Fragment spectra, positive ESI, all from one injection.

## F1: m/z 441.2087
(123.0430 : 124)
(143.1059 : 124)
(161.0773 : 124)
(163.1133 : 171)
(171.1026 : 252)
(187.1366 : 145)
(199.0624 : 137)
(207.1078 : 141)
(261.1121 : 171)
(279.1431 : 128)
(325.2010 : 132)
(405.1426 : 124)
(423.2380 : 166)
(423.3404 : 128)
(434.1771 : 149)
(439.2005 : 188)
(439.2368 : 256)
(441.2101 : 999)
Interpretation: Composition C20H34NaO9+; not identified further. Likely class: Glycerolipids. This ion alone may not settle the call. Confidence 0.98. RT 248 s.
Peaks: 441.2101 C20H34NaO9+ precursor; 279.1431 C12H23O7+; 261.1121 C13H18NaO4+; 199.0624 C9H11O5+; 171.1026 C9H15O3+; 163.1133 C11H15O+; 143.1059 C8H15O2+

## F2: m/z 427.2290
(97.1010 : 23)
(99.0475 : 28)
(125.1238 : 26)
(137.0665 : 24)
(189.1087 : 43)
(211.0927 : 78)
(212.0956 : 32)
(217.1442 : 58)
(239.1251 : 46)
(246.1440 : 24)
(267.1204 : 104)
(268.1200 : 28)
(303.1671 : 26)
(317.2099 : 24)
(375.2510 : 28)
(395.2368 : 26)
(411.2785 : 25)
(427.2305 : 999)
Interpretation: Ion formula probably C20H36NaO8+. RT 248 s.
Peaks: 427.2305 C20H36NaO8+ precursor; 317.2099 C18H30NaO3+; 267.1204 C12H20NaO5+; 217.1442 C11H21O4+; 211.0927 C9H16NaO4+; 97.1010 C7H13+

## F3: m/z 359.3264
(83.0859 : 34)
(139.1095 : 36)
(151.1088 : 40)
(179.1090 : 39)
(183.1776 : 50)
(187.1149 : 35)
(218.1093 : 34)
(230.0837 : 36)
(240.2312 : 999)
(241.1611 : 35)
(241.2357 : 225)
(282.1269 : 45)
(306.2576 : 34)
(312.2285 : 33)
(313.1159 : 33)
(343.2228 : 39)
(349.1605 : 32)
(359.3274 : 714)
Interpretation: Ion formula probably C20H43N2O3+. Confidence 0.60. RT 269 s.
Structure candidates for C20H43N2O3 [M]+, most likely first: CCCCCCCCCCCC(=O)NCCC[N+](C)(C)CCC(O)O: 9%; CCCCCCCCCCCC(=O)NCCC[N+](C)(C)CC(O)CO: 4%; not listed: 87%
Peaks: 359.3274 C20H43N2O3+ precursor; 240.2312 C15H30NO+

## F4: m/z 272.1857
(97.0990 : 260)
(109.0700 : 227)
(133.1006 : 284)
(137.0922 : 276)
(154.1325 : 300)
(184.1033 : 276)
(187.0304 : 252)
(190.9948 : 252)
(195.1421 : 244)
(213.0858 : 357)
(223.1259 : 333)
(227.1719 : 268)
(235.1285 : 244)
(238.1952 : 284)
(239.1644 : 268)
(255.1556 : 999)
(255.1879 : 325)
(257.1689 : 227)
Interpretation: Ion formula probably C14H26NO4+. A better scan would help confirm this. Some main peaks are unassigned, so the spectrum may be mixed. RT 269 s.

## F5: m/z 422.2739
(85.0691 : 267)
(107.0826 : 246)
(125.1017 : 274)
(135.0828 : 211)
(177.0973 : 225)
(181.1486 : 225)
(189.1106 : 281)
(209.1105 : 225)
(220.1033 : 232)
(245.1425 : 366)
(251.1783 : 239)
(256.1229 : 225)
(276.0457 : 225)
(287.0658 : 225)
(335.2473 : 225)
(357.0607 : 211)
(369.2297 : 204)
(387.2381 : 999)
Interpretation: Ion formula probably C21H38F2NO5+. A better scan would help confirm this. RT 252 s.

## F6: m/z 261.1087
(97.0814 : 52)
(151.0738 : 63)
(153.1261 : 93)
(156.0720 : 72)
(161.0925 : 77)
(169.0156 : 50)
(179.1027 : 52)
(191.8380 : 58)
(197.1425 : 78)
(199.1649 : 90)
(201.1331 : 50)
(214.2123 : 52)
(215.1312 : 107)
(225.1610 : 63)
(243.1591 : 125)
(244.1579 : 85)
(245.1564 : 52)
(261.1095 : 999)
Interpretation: Ion formula probably C13H18NaO4+. This ion alone may not settle the call. RT 245 s.

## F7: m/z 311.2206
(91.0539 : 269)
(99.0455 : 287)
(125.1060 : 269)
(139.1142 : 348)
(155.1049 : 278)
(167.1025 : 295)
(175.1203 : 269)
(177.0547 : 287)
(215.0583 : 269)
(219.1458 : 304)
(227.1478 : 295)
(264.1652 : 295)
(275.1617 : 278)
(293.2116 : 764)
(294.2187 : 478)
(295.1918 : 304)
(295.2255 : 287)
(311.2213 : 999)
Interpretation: Ion formula probably C18H31O4+. RT 265 s.

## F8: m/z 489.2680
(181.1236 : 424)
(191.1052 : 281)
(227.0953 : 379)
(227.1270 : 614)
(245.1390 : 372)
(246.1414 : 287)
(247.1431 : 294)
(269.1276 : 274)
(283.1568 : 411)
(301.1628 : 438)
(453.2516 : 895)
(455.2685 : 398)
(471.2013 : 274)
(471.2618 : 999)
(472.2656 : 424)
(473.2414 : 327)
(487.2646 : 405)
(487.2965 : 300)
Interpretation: Neutral losses: H2O to 471.2618, 2 H2O to 453.2516. No confident formula. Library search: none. RT 263 s.

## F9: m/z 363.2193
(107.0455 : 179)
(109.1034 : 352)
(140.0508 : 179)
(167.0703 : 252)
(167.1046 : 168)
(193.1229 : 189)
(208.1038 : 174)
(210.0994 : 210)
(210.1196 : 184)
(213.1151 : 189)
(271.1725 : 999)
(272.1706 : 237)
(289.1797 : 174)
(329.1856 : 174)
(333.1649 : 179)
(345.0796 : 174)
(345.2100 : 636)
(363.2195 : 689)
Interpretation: Neutral losses: H2O to 345.2100. No confident formula. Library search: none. RT 253 s.

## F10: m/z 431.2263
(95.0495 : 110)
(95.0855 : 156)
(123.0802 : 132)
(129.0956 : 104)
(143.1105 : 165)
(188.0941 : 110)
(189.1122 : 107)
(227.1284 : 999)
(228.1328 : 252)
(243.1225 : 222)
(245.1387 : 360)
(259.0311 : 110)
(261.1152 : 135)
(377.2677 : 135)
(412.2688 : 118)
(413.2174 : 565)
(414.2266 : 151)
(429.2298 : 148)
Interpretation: Likely formula C21H34O9 ([M+H]+, ion C21H35O9+). A better scan would help confirm this. Confidence 0.72. RT 247 s.
Peaks: 413.2174 C21H33O8+ (H2O lost); 245.1387 C12H21O5+; 243.1225 C12H19O5+; 227.1284 C12H19O4+; 189.1122 C9H17O4+; 123.0802 C8H11O+; 95.0855 C7H11+; 95.0495 C6H7O+

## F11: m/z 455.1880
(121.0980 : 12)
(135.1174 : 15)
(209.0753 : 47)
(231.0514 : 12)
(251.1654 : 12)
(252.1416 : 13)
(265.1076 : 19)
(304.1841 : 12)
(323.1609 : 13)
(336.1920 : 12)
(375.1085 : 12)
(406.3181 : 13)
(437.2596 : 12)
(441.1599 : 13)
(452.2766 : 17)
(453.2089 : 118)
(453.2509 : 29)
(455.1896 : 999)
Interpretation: Composition C20H32NaO10+; not identified further. This ion alone may not settle the call. RT 245 s.

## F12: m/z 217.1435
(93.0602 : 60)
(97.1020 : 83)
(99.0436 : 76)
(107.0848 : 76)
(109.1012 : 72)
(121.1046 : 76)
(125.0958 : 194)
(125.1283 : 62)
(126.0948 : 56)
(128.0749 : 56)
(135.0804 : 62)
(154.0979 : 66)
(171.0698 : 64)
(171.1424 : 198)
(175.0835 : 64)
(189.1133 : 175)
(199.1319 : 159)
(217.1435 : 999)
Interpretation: Composition C11H21O4+; not identified further. RT 259 s.

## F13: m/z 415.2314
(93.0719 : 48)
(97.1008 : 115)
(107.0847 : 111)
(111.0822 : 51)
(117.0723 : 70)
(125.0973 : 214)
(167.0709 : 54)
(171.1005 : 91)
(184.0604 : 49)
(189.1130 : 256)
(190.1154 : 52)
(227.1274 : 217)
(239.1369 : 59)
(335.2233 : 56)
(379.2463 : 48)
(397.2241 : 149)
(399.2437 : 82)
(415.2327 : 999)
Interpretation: Ion formula probably C21H35O8+. RT 256 s.
Peaks: 415.2327 C21H35O8+ precursor; 397.2241 C21H33O7+ (H2O lost); 335.2233 C20H31O4+ (CH4O4 lost); 227.1274 C12H19O4+; 189.1130 C9H17O4+; 171.1005 C9H15O3+; 167.0709 C9H11O3+; 125.0973 C8H13O+; 111.0822 C7H11O+; 107.0847 C8H11+; 97.1008 C7H13+

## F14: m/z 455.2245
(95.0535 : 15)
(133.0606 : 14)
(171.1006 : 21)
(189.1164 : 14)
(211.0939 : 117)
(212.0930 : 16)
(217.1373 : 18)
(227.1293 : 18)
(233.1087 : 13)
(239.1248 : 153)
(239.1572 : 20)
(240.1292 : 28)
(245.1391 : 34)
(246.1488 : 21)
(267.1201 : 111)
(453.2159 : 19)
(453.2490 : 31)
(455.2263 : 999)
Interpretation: Ion formula probably C21H36NaO9+. RT 256 s.
Peaks: 455.2263 C21H36NaO9+ precursor; 245.1391 C12H21O5+; 239.1248 C11H20NaO4+; 227.1293 C12H19O4+; 211.0939 C9H16NaO4+; 133.0606 C7H10NaO+

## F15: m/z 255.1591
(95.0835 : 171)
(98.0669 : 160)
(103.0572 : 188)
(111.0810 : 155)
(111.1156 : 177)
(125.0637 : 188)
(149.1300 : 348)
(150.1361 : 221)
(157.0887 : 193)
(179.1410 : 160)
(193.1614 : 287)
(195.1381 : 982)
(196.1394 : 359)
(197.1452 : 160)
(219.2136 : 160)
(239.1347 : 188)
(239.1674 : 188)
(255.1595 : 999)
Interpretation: Ion formula probably C14H23O4+. Some main peaks are unassigned, so the spectrum may be mixed. RT 269 s.

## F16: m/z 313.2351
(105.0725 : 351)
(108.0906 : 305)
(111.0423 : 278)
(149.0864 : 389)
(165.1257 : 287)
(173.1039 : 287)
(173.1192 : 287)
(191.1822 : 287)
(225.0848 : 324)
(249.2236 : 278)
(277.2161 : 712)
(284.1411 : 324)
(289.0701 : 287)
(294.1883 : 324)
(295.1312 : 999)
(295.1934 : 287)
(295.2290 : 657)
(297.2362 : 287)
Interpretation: Ion formula probably C18H33O4+. A better scan would help confirm this. Some main peaks are unassigned, so the spectrum may be mixed. RT 251 s.

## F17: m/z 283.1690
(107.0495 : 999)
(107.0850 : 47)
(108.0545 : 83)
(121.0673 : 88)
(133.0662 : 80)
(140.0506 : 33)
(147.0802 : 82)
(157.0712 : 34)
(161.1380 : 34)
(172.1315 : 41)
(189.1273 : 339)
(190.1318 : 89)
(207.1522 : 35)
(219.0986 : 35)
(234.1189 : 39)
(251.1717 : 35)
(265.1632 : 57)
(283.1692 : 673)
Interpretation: Likely formula C19H22O2 ([M+H]+, ion C19H23O2+). A better scan would help confirm this. Confidence 0.74. RT 260 s.
Peaks: 283.1692 C19H23O2+ precursor; 189.1273 C13H17O+ (C6H6O lost); 147.0802 C10H11O+; 133.0662 C9H9O+; 107.0850 C8H11+; 107.0495 C7H7O+

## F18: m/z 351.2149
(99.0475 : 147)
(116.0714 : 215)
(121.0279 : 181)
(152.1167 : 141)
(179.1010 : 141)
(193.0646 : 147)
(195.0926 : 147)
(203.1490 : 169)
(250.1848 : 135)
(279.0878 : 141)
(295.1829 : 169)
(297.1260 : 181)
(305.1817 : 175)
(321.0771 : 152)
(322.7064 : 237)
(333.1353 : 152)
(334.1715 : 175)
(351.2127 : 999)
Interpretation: Ion formula probably C20H31O5+. A better scan would help confirm this. Some main peaks are unassigned, so the spectrum may be mixed. RT 270 s.

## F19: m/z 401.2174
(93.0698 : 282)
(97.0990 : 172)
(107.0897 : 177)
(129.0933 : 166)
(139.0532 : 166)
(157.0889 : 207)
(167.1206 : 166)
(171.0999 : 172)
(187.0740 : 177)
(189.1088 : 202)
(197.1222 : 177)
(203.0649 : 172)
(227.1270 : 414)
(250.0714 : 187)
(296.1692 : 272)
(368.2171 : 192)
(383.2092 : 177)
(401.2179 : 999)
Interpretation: Ion formula probably C20H33O8+. This ion alone may not settle the call. Some main peaks are unassigned, so the spectrum may be mixed. RT 245 s.

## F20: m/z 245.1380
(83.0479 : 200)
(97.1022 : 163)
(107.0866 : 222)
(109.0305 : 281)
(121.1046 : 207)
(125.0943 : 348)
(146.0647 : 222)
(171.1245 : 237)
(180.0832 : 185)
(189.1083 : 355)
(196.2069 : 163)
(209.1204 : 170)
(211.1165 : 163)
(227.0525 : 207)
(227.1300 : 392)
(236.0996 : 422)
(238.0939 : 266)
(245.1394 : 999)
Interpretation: Composition C12H21O5+; not identified further. Possibly formed in the source. Some main peaks are unassigned, so the spectrum may be mixed. RT 258 s.

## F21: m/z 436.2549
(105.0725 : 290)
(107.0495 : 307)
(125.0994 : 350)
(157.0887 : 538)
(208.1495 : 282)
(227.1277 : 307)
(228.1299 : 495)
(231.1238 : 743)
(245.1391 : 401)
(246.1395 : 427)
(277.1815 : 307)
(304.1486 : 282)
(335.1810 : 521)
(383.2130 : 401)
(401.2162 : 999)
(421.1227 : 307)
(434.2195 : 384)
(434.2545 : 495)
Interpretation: Composition C20H38NO9+; not identified further. A better scan would help confirm this. Confidence 0.96. RT 245 s.
Peaks: 401.2162 C20H33O8+ (H2O + NH3 lost); 277.1815 C17H25O3+; 245.1391 C12H21O5+; 231.1238 C11H19O5+; 227.1277 C12H19O4+; 107.0495 C7H7O+

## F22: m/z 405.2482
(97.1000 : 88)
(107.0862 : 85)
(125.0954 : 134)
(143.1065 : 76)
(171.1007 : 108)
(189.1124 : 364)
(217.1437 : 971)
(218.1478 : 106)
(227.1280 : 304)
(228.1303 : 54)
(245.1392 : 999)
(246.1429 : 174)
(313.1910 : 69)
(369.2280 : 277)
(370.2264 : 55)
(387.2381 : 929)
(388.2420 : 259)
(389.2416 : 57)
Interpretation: Ion formula probably C20H37O8+. RT 249 s.
Peaks: 387.2381 C20H35O7+ (H2O lost); 369.2280 C20H33O6+ (2 H2O lost); 245.1392 C12H21O5+; 227.1280 C12H19O4+; 217.1437 C11H21O4+; 189.1124 C9H17O4+; 171.1007 C9H15O3+; 143.1065 C8H15O2+; 125.0954 C8H13O+; 107.0862 C8H11+; 97.1000 C7H13+

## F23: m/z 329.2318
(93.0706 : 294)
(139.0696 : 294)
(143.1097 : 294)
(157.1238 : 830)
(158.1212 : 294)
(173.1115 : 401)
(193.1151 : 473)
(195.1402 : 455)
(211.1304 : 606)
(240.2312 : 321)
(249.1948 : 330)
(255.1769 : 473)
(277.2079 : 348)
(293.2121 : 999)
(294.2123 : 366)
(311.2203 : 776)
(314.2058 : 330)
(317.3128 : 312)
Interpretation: Ion formula probably C18H33O5+. Some main peaks are unassigned, so the spectrum may be mixed. RT 267 s.

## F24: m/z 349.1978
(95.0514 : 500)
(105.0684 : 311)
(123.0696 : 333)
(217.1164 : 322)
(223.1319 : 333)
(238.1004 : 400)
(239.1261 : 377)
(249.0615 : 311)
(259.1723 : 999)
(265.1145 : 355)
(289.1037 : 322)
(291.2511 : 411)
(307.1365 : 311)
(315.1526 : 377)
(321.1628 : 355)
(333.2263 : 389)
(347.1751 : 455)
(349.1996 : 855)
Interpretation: Ion formula probably C20H29O5+. A better scan would help confirm this. Some main peaks are unassigned, so the spectrum may be mixed. RT 247 s.

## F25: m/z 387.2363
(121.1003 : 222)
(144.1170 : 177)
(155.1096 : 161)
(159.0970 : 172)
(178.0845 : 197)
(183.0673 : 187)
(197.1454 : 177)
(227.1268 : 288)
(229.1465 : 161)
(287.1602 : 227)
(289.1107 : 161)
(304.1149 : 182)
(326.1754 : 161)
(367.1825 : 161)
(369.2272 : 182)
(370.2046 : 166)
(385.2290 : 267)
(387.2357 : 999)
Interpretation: Composition C20H35O7+; not identified further. This ion alone may not settle the call. Some main peaks are unassigned, so the spectrum may be mixed. RT 251 s.

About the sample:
Species: Homo sapiens
MS platform: maXis
Study design: Healthy volunteers wore silver-threaded (X-Static) and non-silver T-shirts in alternating phases over about 11 weeks. Skin swabs from armpits, chest and back, plus shirt swabs, were profiled by LC-MS/MS to see how silver clothing changes skin chemistry and microbiome.
Sample metadata: clinical group: healthy; method: reverse phase C18, positive ESI, Maxis Impact II; material: skin swab, chest; time: Week 9
Title: Lululemon clothes study
